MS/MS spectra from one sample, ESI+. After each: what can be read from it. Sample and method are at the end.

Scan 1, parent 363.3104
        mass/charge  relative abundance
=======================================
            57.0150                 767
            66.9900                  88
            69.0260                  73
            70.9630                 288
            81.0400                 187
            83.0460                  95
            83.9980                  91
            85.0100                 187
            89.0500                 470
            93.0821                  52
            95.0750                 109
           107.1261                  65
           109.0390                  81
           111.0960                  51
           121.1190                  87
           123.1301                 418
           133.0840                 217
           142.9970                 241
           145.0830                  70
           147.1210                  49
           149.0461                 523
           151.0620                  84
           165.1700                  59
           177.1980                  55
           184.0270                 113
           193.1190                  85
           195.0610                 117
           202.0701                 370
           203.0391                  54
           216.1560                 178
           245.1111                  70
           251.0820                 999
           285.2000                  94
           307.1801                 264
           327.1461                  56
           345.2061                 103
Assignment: The ion is C20H43O5+. This scan alone may not settle the call. Some main peaks are unassigned, so the spectrum may be mixed. Elutes at 15.7 min.

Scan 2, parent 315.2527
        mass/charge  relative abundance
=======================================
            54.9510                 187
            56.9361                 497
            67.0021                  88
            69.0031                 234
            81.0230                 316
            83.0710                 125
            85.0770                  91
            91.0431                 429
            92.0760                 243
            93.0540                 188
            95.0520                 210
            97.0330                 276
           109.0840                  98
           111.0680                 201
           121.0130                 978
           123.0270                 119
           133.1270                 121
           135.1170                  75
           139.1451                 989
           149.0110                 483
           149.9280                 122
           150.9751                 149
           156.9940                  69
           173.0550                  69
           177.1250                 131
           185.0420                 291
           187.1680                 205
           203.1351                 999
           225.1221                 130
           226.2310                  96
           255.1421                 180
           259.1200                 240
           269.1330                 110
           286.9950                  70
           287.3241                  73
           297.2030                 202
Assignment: Ion formula probably C18H35O4+. Some main peaks are unassigned, so the spectrum may be mixed. Elutes at 15.7 min.

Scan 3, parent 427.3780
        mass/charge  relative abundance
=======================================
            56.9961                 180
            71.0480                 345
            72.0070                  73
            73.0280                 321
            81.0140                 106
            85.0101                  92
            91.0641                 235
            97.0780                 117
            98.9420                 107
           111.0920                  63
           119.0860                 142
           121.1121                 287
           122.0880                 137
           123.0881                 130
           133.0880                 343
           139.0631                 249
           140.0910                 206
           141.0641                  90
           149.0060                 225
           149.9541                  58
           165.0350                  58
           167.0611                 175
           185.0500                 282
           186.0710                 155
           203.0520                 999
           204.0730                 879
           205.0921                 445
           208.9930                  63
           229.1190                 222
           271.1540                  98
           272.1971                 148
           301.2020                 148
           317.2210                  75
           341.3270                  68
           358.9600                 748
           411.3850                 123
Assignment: The ion is C26H51O4+. This scan alone may not settle the call. Some main peaks are unassigned, so the spectrum may be mixed. Elutes at 15.7 min.

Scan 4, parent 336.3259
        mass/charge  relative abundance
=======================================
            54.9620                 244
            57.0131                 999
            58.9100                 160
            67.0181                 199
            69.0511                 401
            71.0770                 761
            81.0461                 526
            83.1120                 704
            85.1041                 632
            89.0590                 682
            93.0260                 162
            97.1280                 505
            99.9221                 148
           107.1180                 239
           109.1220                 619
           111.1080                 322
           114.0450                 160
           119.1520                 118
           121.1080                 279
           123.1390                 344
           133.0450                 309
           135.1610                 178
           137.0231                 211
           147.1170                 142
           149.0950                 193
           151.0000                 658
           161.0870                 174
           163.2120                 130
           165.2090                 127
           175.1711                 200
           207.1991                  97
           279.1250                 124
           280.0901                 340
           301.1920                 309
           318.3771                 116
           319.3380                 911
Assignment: Ion formula probably C22H42NO+. This scan alone may not settle the call. Some main peaks are unassigned, so the spectrum may be mixed. Elutes at 15.7 min.

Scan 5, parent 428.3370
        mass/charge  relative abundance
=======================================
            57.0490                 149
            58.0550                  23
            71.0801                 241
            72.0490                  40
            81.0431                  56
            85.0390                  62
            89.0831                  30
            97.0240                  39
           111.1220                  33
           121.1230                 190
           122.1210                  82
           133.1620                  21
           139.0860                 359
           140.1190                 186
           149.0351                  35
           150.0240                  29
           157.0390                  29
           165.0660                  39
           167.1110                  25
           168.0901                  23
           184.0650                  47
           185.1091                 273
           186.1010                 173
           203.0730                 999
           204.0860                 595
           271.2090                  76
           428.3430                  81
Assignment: Unassigned. Elutes at 15.7 min.

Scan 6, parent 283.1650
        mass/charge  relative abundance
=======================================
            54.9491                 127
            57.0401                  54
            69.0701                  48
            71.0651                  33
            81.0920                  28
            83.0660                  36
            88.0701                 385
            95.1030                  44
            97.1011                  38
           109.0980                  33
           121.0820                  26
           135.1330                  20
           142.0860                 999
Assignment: Ion formula probably C14H23N2O4+. Elutes at 15.7 min.
Annotated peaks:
- 69.0701 = C5H9+
- 142.0860 = C7H12NO2+

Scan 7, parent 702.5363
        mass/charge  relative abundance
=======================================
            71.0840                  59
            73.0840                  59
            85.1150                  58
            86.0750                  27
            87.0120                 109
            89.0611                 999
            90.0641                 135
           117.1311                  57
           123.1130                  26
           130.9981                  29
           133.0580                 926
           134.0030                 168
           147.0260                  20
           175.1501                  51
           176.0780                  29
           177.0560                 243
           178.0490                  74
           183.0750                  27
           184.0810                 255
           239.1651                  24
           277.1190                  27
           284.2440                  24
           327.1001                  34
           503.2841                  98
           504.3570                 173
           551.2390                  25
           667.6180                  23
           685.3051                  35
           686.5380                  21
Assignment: Ion formula probably C35H76NO12+. Elutes at 15.7 min.

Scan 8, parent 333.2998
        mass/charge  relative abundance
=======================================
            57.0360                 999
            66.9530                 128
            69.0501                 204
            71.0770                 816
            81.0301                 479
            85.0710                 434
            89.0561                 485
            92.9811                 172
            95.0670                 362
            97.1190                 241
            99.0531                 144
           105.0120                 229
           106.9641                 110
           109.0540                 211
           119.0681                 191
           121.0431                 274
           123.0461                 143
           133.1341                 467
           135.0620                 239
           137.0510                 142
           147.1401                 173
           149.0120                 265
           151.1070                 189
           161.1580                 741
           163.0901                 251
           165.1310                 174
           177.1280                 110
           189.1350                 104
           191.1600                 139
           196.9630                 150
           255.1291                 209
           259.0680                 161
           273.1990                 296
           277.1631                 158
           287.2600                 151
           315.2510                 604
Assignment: Unknown. Elutes at 15.7 min.

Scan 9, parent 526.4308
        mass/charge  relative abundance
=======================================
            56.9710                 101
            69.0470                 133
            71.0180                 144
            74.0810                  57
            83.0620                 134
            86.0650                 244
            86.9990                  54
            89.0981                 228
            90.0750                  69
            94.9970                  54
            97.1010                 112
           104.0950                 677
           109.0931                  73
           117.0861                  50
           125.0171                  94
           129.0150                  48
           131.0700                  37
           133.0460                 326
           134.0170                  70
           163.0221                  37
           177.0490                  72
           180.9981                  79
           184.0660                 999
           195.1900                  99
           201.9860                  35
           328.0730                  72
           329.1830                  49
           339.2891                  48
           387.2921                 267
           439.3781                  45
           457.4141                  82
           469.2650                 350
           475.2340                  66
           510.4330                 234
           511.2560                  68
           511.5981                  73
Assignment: The ion is C27H60NO8+. This scan alone may not settle the call. Some main peaks are unassigned, so the spectrum may be mixed. Elutes at 15.7 min.

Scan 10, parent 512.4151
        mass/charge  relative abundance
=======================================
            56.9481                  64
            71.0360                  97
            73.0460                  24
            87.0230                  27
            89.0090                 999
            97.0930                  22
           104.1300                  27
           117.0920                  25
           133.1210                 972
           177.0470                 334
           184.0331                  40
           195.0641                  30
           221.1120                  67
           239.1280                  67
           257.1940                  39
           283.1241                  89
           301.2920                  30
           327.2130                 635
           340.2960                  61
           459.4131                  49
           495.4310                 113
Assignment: The ion is C26H58NO8+. This scan alone may not settle the call. Some main peaks are unassigned, so the spectrum may be mixed. Elutes at 15.7 min.

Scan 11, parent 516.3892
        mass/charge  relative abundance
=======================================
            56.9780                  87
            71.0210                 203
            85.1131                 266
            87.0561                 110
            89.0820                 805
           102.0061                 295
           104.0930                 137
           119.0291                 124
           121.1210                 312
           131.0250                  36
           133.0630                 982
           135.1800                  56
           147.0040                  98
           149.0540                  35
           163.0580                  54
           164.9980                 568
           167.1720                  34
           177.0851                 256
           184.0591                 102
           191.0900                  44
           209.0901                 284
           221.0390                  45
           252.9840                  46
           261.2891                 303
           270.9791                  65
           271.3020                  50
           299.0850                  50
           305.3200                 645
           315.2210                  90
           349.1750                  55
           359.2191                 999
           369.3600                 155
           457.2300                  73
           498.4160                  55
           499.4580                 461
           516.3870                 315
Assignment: The ion is C28H54NO7+. This scan alone may not settle the call. Some main peaks are unassigned, so the spectrum may be mixed. Elutes at 15.7 min.

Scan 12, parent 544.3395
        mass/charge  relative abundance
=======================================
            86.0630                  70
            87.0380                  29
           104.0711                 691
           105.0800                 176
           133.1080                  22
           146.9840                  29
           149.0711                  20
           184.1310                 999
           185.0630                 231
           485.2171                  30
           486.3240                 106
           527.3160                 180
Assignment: Ion formula probably C28H51NO7P+. This scan alone may not settle the call. Some main peaks are unassigned, so the spectrum may be mixed. Elutes at 15.7 min.

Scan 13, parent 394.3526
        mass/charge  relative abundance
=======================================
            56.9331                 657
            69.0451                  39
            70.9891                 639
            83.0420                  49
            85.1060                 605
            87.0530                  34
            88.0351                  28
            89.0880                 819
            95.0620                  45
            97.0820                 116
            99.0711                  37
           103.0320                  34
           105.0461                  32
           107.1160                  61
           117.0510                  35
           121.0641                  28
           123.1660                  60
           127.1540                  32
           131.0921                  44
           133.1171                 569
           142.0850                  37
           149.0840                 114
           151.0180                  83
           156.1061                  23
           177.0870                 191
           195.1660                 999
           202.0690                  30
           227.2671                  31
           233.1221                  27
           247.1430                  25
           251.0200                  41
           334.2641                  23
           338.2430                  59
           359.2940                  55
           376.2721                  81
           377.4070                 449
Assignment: The ion is C21H48NO5+. This scan alone may not settle the call. Some main peaks are unassigned, so the spectrum may be mixed. Elutes at 15.7 min.

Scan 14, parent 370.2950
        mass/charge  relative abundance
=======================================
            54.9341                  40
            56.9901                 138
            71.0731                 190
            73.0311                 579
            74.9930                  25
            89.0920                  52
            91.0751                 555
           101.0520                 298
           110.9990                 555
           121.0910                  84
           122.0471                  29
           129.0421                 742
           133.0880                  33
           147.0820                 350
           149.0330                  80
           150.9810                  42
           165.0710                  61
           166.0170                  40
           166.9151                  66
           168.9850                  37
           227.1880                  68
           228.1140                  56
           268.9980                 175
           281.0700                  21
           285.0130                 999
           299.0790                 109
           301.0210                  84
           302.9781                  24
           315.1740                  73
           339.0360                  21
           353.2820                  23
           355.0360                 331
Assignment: Ion formula probably C21H40NO4+. Some main peaks are unassigned, so the spectrum may be mixed. Elutes at 15.7 min.

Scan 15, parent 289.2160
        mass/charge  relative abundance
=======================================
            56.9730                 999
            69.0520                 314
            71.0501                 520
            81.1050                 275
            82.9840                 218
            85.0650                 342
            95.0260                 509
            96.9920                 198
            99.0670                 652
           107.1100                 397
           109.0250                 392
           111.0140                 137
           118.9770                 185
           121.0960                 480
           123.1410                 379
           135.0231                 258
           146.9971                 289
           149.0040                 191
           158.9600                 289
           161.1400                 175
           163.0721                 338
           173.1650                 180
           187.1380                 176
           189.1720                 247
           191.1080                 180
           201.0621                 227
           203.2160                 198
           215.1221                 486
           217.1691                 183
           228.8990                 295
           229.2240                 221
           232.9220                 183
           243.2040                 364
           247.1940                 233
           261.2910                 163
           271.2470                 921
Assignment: Neutral losses: C3H2O3 to 203.2160. Elutes at 15.7 min.

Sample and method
Species: Homo sapiens
Acquired on: Orbitrap Eclipse
Method: MS/MS in quadrupole linear ion trap
Material: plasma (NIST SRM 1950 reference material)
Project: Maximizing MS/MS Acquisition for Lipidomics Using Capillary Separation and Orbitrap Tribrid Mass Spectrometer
